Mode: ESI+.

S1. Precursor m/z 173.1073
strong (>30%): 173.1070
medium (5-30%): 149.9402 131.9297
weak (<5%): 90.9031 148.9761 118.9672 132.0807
Reads as inorganic or metal-containing ion. Confidence 0.80. Eluted at 8.2 min.

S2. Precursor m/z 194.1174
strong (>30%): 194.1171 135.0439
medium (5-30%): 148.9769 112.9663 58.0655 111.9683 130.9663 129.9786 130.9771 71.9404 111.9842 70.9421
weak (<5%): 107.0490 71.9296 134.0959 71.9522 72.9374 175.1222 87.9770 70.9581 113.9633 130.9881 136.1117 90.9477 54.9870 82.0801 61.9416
Ion C11H16NO2+, likely [M]+ of C11H16NO2; structure open. Eluted at 8.2 min.

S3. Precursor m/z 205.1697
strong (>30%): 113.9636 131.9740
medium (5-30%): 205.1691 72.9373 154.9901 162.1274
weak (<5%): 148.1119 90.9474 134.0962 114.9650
Ion formula probably C13H21N2+. This spectrum alone may not be enough to confirm it. Much of the strong signal is not assigned to this ion. Eluted at 8.2 min.

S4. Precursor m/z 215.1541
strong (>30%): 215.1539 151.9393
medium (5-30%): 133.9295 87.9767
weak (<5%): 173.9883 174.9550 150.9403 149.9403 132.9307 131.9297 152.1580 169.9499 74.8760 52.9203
Reads as inorganic or metal-containing ion. Confidence 0.80. Eluted at 8.2 min.

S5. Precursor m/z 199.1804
strong (>30%): 74.0966 [C4H12N+] 117.9593 199.1809 [C11H23N2O+ (precursor)]
medium (5-30%): 100.0755 [C5H10NO+ (loss of C6H13N)] 135.9702 90.9764 83.0854 [C6H11+] 115.9639 76.9332 158.1537 [C9H20NO+ (loss of C2H3N)] 83.9849 179.9332 58.0106 94.0471 64.9940 147.9359 94.9954
Ion C11H23N2O+, likely [M+H]+ of C11H22N2O; structure open. Confidence 0.75. Eluted at 8.3 min.
Candidates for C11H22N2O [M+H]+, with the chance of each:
- 3-cyclohexyl-1,1-diethylurea, CCN(CC)C(=O)NC1CCCCC1: 0.49
- other: 0.51

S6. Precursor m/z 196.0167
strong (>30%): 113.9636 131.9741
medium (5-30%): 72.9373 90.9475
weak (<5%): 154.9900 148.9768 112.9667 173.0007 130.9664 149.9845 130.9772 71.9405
Reads as inorganic or metal-containing ion. Confidence 0.80. Eluted at 8.3 min.

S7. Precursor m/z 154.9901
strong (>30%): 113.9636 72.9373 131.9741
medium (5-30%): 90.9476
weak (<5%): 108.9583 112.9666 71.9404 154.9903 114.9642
Reads as inorganic or metal-containing ion. Confidence 0.80. Eluted at 8.3 min.

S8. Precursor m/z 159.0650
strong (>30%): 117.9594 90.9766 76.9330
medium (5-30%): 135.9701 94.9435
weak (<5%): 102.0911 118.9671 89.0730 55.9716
Reads as inorganic or metal-containing ion. Confidence 0.80. Eluted at 8.3 min.

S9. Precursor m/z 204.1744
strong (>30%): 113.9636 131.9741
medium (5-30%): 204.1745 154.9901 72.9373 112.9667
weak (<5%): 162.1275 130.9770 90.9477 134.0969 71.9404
Ion formula probably C14H22N+. This spectrum alone may not be enough to confirm it. Much of the strong signal is not assigned to this ion. Eluted at 8.3 min.

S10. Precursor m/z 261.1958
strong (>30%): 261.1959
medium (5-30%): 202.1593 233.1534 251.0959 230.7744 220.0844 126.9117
Ion C16H25N2O+, likely [M+H]+ of C16H24N2O; structure open. Eluted at 8.4 min.

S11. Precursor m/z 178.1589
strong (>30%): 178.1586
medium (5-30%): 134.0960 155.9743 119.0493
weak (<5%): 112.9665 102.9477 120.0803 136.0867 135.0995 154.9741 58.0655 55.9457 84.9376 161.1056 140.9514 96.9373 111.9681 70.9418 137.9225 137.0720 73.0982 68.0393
Ion formula probably C12H20N+. Eluted at 8.4 min.

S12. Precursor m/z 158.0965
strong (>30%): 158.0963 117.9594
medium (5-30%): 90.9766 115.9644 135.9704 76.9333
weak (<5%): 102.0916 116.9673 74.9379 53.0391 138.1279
Reads as inorganic or metal-containing ion. Confidence 0.80. Eluted at 8.4 min.

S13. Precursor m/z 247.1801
strong (>30%): 247.1800 [C15H23N2O+ (precursor)]
medium (5-30%): 188.1437 [C13H18N+ (loss of C2H5NO)] 124.0869 121.1010 [C9H13+] 135.1167 [C10H15+] 148.1124 [C10H14N+ (loss of C5H9NO)] 93.0697 [C7H9+]
weak (<5%): 202.1600 107.0857 [C8H11+] 85.8963 52.9938
Ion formula probably C15H23N2O+. Confidence 0.73. Eluted at 8.4 min.
Candidates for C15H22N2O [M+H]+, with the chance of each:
- 3-(2-adamantyl)-3-cyano-N-methylpropanamide, CNC(=O)CC(C#N)C1C2CC3CC(C2)CC1C3: 0.17
- 3-(3,5-dimethyl-1-adamantyl)-1,2-oxazol-5-amine, CC12CC3CC(C)(C1)CC(c1cc(N)on1)(C3)C2: 0.06
- other: 0.77

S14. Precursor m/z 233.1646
strong (>30%): 233.1646 [C14H21N2O+ (precursor)]
medium (5-30%): 174.1275 [C12H16N+ (loss of C2H5NO)] 148.1117 [C10H14N+ (loss of C4H7NO)] 162.1275 [C11H16N+ (loss of C3H5NO)]
weak (<5%): 190.1584 [C13H20N+ (loss of HNCO)] 222.8920 161.0801 115.1410
Ion C14H21N2O+, likely [M+H]+ of C14H20N2O; structure open. Confidence 0.79. Eluted at 8.4 min.

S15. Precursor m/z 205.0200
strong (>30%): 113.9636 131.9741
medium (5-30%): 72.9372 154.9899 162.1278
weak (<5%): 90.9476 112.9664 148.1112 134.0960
Reads as inorganic or metal-containing ion. Confidence 0.80. Eluted at 8.4 min.

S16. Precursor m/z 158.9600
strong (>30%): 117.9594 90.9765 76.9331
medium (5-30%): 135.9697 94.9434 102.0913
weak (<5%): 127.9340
Reads as inorganic or metal-containing ion. Confidence 0.80. Eluted at 8.4 min.

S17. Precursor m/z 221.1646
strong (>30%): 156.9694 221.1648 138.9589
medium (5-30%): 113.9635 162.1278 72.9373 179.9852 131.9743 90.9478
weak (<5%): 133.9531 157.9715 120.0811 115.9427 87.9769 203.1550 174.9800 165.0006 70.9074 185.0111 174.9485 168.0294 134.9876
Reads as inorganic or metal-containing ion. Confidence 0.80. Eluted at 8.5 min.

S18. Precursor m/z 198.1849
strong (>30%): 74.0966 [C4H12N+] 117.9596 100.0755 [C5H10NO+ (loss of C7H14)] 198.1848 [C12H24NO+ (precursor)]
medium (5-30%): 135.9700 115.9637 69.0702 [C5H9+] 83.0855 [C6H11+] 134.9731 174.0567 116.9616 60.0125
weak (<5%): 50.0040
Ion C12H24NO+, likely [M+H]+ of C12H23NO; structure open. Confidence 0.72. Eluted at 8.5 min.

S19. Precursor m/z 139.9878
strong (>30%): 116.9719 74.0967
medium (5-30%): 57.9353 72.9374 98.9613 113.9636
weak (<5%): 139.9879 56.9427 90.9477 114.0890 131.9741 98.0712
Reads as inorganic or metal-containing ion. Confidence 0.80. Eluted at 8.5 min.

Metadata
Species: Rattus norvegicus
MS platform: Q Exactive
Study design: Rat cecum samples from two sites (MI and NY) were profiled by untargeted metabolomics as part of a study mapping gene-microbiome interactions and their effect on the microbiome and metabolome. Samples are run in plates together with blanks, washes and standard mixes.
Sample: method: C18 reverse phase, positive mode, Q Exactive; material: cecum; extract: 50% MeOH; setting: site MI
Project: CMI - SEED - Cecum Metabolomics
